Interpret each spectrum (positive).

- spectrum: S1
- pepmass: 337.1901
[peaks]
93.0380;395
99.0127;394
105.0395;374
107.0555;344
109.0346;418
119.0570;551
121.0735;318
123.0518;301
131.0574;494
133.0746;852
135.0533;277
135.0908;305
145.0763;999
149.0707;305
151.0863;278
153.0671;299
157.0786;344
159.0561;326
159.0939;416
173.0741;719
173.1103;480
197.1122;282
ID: Low-mass fragments fit 151.0863 C8H11N2O+. RT = 64 s

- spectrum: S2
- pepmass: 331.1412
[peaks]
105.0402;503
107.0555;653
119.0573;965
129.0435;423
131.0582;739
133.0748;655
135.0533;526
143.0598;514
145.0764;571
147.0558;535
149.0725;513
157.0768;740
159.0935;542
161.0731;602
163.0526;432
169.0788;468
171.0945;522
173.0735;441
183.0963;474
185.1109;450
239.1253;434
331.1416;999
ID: No annotation. RT = 109 s

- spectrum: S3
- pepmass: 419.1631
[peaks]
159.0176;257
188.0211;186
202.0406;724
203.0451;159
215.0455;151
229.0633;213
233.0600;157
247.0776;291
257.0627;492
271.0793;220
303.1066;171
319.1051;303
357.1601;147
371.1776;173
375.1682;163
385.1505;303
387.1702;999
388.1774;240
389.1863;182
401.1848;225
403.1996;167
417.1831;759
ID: Unassigned. RT = 148 s

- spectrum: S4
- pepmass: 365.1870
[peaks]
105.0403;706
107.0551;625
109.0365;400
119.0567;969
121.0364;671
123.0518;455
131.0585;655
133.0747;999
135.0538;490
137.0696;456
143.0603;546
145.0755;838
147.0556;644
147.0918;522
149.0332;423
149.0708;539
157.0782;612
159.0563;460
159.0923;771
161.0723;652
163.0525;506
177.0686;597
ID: No annotation. RT = 256 s

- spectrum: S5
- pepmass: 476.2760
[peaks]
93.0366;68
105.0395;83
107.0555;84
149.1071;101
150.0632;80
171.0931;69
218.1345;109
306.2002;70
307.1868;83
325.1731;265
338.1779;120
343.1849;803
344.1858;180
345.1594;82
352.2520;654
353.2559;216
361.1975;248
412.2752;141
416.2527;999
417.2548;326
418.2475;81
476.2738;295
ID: Low-mass fragments fit 149.1071 C9H13N2+. RT = 315 s

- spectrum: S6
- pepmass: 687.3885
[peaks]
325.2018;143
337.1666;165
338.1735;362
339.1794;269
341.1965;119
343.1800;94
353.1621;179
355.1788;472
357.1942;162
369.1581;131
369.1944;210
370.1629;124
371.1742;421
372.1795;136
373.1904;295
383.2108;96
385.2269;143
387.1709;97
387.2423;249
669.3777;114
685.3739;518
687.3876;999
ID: Losses from the precursor: H2O to 669.3777. Formula candidates: C34H59N2O10S+ (100% of fragment height). RT = 359 s

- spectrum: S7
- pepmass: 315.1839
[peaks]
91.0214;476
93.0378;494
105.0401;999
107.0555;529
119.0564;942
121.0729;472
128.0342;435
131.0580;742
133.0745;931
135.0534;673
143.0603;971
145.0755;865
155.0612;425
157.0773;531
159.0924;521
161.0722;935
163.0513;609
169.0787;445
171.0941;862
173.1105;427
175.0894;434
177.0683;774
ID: Unassigned. RT = 425 s

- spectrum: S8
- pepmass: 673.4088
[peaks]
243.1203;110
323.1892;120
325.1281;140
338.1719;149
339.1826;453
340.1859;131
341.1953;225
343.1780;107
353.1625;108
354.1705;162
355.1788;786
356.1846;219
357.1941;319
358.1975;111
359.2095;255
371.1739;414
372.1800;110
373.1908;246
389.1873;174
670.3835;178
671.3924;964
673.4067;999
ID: Formula candidates: C34H61N2O9S+ (100% of fragment height). RT = 444 s

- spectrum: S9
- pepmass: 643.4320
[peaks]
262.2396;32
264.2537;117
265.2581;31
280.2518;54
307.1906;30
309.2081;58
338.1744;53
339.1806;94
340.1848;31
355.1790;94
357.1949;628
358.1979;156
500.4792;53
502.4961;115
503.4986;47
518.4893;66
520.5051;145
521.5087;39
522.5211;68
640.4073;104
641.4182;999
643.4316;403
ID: Formula candidates: C37H59N2O7+ (61% of fragment height). RT = 485 s

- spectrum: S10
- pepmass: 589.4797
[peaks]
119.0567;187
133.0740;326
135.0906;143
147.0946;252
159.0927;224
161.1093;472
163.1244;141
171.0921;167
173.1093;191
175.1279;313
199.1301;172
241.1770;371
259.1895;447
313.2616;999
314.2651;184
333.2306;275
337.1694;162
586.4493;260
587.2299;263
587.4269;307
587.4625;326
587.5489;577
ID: Low-mass fragments fit 171.0921 C11H11N2+. RT = 583 s

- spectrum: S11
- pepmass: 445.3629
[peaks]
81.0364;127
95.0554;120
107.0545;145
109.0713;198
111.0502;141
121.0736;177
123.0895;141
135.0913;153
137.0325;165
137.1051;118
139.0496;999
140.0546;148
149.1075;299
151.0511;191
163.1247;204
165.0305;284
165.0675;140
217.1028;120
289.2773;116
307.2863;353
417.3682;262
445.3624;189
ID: Losses from the precursor: CO to 417.3682. Low-mass fragments fit 149.1075 C9H13N2+, 135.0913 C8H11N2+. RT = 629 s

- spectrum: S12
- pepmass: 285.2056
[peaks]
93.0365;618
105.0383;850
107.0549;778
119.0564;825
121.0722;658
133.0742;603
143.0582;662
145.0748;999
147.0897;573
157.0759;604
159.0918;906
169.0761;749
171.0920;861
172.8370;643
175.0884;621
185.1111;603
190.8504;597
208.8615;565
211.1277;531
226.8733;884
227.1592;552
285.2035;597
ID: No confident match or formula. RT = 752 s

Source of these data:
Species: Sarcophyton glaucum
Mass spectrometer: maXis
Material: soft coral tissue, dried
Extract: dichloromethane-methanol (1:1)
Genotype: clade D
Latitude and longitude as deposited: 7.54 N, 134.47 E
Method: C18 reverse phase, ESI positive, maXis
Title: Sarcophyton coral samples from Palau
Tags: coral
